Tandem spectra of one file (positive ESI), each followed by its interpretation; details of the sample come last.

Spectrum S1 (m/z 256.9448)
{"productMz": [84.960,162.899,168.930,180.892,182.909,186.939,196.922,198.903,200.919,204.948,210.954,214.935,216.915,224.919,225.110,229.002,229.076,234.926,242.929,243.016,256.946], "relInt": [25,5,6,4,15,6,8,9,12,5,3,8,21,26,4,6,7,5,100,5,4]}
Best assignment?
Reads as inorganic or metal-containing ion. Estimated probability 0.80. tR 509 s. CE 32.

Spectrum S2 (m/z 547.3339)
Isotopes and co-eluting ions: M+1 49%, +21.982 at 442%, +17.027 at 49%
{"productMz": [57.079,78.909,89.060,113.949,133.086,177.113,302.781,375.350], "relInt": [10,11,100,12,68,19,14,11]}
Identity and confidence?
[M+H]+ of C24H50O13, probably dodecaethylene glycol, OCCOCCOCCOCCOCCOCCOCCOCCOCCOCCOCCOCCO. Estimated probability 0.81. tR 508 s. CE 32.
Possible structures for C24H50O13 [M+H]+ (probability): dodecaethylene glycol, OCCOCCOCCOCCOCCOCCOCCOCCOCCOCCOCCOCCO 81% | other 19%
Assigned peaks: 89.060 C4H9O2+ from *CCOCCO | 133.086 C6H13O3+ from *CCOCCOCCO | 177.113 C8H17O4+ from *CCOCCOCCOCCO

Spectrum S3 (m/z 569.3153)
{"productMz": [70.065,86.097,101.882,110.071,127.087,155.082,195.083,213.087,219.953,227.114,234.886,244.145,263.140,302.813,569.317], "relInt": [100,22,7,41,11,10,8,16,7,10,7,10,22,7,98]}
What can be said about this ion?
Fragments with one fitting formula: 110.071 C5H8N3+, 86.097 C5H12N+, 70.065 C4H8N+. Commonly read as 110.071 (histidine immonium), 86.097 (leucine or isoleucine immonium), 70.065 (proline immonium), though other structures fit. No formula scored well. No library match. tR 511 s. CE 32.

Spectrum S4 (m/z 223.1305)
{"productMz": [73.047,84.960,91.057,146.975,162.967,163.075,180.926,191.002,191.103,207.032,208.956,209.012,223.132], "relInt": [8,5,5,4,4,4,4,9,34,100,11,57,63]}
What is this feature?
Reads as siloxane background ion. Estimated probability 0.95. The spectrum may be mixed. tR 503 s. CE 32.

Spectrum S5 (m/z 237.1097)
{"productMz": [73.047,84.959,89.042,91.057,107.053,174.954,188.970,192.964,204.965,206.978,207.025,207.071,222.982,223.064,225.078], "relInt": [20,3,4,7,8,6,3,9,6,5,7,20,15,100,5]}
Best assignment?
Reads as siloxane background ion. Estimated probability 0.95. The spectrum may be mixed. tR 511 s. CE 32.

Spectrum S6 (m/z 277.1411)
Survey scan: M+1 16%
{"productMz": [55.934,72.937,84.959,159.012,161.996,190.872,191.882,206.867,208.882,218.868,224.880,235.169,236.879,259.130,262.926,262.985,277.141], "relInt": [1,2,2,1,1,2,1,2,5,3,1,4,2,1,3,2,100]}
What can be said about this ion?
Reads as inorganic or metal-containing ion. Estimated probability 0.80. tR 508 s. CE 32.

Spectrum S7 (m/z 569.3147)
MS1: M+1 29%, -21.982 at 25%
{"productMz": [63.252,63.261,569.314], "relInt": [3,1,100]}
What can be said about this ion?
Ion formula C24H50NaO13+; adduct and structure open. Another ion of the same compound would help confirm this. tR 507 s. CE 32.

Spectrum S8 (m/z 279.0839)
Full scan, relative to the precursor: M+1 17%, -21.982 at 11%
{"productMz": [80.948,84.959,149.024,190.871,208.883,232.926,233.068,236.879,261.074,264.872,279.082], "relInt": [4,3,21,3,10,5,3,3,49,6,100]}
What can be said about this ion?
Losses from the precursor: H2O to 261.074. Ranked ion formulas (unconfirmed): C12H16NaO6+, score 0.72. If right, neutral C12H16O6, [M+Na]+. If C12H16NaO6+: peaks explained: 261.074 C12H14NaO5+, 149.024 C8H5O3+. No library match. tR 509 s. CE 32.

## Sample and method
Organism: Homo sapiens
Mass spectrometer: Thermo Q Exactive HF-X Orbitrap
Preparation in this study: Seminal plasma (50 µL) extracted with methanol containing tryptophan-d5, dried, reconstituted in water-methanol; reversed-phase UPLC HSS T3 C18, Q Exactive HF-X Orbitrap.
Run type: standard
Material: NIST SRM 1950 blood plasma
Sample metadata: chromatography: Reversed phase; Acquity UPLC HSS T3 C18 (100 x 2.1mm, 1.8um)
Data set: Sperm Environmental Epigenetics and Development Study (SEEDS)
